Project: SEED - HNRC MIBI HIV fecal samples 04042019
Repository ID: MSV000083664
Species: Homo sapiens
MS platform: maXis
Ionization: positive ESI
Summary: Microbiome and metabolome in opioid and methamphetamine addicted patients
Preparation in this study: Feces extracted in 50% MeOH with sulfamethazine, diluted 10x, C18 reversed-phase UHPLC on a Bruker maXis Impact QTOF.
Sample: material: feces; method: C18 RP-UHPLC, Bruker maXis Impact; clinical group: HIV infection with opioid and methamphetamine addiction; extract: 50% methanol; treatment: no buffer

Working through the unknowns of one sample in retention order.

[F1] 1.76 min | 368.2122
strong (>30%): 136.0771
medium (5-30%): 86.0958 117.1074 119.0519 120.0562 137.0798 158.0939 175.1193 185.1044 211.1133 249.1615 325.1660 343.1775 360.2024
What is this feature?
Low-mass fragments fit 136.0771 C8H10NO+, 86.0958 C5H12N+. Possible markers: 136.0771 (tyrosine immonium).

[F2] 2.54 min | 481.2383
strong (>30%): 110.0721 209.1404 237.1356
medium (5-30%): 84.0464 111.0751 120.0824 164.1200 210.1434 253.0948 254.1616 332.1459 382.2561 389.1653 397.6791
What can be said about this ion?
Low-mass fragments fit 120.0824 C8H10N+. Possible markers: 120.0824 (phenylalanine immonium).

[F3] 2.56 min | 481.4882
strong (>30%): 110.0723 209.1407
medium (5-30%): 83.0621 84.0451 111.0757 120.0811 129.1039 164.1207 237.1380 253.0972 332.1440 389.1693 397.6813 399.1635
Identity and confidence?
Low-mass fragments fit 129.1039 C6H13N2O+, 120.0811 C8H10N+, 84.0451 C4H6NO+, 83.0621 C4H7N2+.
